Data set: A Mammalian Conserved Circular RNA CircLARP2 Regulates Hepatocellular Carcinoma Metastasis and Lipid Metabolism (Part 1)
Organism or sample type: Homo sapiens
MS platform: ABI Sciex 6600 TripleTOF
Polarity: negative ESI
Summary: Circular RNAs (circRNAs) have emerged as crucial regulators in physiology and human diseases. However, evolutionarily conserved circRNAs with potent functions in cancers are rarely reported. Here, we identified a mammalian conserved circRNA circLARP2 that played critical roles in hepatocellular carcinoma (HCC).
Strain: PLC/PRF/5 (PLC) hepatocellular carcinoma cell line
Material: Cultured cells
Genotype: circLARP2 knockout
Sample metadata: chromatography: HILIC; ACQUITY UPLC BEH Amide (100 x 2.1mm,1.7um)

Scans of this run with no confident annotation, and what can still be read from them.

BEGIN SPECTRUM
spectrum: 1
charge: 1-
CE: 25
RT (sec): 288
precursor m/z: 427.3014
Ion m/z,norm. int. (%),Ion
111.0651,10,
174.9556,11,
349.3240,55,C22H41N2O-
381.3142,21,C22H41N2O3-
393.3131,100,C23H41N2O3-
END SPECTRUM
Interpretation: Ion formula probably C23H43N2O3S-. A better scan would help confirm this.

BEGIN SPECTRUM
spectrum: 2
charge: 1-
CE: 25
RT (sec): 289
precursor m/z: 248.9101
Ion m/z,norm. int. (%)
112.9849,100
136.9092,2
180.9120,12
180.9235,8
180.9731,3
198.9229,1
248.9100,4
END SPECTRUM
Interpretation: Reads as inorganic or metal-containing ion. The spectrum may be mixed.

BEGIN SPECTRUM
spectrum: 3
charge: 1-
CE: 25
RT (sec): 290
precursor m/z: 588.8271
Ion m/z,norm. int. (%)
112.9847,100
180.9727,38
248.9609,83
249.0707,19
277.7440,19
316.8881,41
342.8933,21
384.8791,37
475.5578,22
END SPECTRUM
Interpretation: Reads as inorganic or metal-containing ion. The spectrum may be mixed.

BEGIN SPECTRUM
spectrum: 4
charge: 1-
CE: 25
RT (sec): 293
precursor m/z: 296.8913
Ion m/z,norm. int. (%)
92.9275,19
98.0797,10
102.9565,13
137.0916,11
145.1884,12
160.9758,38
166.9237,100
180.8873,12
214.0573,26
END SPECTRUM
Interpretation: Reads as inorganic or metal-containing ion. The spectrum may be mixed.

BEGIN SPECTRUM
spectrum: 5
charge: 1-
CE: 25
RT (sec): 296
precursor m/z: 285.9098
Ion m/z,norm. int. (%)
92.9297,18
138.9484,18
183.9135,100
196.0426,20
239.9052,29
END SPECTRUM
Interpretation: Reads as inorganic or metal-containing ion.

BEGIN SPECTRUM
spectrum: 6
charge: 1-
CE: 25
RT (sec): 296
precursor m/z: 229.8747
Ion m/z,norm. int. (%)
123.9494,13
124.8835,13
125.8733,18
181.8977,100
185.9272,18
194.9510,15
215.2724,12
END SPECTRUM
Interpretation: Reads as inorganic or metal-containing ion.

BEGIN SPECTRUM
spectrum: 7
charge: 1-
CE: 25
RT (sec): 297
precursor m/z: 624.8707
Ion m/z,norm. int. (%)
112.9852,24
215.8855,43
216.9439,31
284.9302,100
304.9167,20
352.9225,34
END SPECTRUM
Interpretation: Reads as inorganic or metal-containing ion.

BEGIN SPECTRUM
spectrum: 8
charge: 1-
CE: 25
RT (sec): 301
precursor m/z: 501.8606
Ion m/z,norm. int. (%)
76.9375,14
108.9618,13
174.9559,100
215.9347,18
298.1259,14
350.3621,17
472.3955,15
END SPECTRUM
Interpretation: Reads as inorganic or metal-containing ion.

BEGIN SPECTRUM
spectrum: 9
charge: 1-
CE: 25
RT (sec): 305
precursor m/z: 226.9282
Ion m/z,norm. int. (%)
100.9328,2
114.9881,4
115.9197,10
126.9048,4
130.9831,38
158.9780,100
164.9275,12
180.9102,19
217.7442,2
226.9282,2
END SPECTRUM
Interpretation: Reads as inorganic or metal-containing ion. The spectrum may be mixed.

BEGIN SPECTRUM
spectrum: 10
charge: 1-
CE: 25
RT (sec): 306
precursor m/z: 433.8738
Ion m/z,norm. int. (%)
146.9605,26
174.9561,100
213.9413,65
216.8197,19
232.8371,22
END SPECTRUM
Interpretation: Reads as inorganic or metal-containing ion.

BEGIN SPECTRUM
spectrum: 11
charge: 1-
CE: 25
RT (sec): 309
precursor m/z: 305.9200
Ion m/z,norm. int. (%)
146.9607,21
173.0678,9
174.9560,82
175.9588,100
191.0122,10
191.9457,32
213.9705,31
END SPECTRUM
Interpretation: Reads as inorganic or metal-containing ion.

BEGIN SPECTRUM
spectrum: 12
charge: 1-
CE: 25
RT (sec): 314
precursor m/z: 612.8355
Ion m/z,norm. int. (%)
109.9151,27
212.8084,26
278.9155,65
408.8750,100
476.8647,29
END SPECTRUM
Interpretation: Reads as inorganic or metal-containing ion.

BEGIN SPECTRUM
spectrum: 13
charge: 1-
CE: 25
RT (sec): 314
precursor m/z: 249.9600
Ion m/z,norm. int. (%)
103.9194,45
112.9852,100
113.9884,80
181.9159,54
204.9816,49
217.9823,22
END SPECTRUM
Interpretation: Reads as inorganic or metal-containing ion.

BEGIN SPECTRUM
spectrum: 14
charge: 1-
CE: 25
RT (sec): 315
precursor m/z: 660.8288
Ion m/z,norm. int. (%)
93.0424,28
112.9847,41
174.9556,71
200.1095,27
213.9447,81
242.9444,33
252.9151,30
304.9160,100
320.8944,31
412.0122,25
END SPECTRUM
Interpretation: Reads as inorganic or metal-containing ion.

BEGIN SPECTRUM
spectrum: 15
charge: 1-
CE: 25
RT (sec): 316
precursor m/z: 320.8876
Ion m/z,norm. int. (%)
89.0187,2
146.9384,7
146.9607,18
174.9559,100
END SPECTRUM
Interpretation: Reads as inorganic or metal-containing ion.

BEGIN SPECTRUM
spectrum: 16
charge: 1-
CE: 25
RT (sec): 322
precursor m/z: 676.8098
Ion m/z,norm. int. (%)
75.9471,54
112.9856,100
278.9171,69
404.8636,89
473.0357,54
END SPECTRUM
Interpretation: Reads as inorganic or metal-containing ion.

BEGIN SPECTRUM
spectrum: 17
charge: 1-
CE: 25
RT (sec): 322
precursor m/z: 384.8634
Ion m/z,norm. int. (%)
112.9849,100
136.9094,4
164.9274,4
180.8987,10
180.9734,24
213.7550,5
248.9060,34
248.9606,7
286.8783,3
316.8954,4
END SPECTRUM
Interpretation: Reads as inorganic or metal-containing ion. The spectrum may be mixed.

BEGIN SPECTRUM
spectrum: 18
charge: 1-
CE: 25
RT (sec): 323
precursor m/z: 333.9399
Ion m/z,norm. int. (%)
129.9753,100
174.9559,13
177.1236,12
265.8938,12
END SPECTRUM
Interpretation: Reads as inorganic or metal-containing ion. A better scan would help confirm this.

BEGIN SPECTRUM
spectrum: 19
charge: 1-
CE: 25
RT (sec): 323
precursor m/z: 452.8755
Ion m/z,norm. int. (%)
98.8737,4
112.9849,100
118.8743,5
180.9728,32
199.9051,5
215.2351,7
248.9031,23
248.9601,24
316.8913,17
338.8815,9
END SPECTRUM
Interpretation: Reads as inorganic or metal-containing ion. The spectrum may be mixed.

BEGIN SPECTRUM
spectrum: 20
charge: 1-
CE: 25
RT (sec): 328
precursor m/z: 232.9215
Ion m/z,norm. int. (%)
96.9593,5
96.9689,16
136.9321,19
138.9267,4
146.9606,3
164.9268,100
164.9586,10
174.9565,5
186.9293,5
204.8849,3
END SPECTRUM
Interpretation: Reads as inorganic or metal-containing ion. The spectrum may be mixed.

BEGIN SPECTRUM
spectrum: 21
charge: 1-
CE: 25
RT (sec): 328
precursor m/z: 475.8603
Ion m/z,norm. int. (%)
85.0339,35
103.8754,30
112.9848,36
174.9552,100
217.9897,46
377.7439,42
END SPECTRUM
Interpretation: Reads as inorganic or metal-containing ion.

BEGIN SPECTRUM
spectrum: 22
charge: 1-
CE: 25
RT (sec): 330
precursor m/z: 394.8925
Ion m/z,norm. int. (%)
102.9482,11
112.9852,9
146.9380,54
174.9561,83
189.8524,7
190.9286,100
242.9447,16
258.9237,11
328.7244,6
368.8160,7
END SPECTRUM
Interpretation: Reads as inorganic or metal-containing ion.

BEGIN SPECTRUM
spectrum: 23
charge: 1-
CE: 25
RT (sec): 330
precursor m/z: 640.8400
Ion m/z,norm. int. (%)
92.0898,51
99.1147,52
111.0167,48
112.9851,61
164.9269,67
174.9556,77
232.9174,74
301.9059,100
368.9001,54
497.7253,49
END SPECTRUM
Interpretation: Reads as inorganic or metal-containing ion.

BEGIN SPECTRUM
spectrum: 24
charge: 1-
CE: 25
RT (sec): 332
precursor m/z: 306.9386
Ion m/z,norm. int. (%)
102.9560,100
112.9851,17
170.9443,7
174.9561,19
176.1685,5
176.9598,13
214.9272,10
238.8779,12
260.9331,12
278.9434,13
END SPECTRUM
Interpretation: Reads as inorganic or metal-containing ion. The spectrum may be mixed.

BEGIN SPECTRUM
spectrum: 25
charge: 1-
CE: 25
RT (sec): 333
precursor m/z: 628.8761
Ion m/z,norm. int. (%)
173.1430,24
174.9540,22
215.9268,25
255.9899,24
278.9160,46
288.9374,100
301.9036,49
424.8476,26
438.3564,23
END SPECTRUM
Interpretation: Reads as inorganic or metal-containing ion.

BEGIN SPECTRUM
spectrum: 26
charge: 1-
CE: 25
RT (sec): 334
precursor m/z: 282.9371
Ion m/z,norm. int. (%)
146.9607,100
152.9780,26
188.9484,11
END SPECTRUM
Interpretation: Reads as inorganic or metal-containing ion. A better scan would help confirm this.

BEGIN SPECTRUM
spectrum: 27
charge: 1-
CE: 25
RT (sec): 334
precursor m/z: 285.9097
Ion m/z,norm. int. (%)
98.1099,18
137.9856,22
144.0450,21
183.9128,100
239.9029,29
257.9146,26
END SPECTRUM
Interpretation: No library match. No formula scored well. Precursor loses CO to 257.9146, CH2O2 to 239.9029.

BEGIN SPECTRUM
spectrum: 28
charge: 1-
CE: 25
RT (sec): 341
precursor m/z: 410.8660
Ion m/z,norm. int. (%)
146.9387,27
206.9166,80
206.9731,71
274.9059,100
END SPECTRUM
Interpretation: Reads as inorganic or metal-containing ion. The spectrum may be mixed.

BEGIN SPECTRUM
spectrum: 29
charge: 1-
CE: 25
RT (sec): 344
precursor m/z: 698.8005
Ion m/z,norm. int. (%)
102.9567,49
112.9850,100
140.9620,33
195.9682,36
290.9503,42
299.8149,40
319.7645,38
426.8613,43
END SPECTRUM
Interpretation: Reads as inorganic or metal-containing ion.

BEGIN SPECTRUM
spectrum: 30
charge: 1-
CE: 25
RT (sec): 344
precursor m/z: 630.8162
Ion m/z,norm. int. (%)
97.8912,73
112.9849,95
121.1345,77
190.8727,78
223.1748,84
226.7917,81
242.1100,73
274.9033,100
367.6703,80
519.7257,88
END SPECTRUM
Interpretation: Reads as inorganic or metal-containing ion.
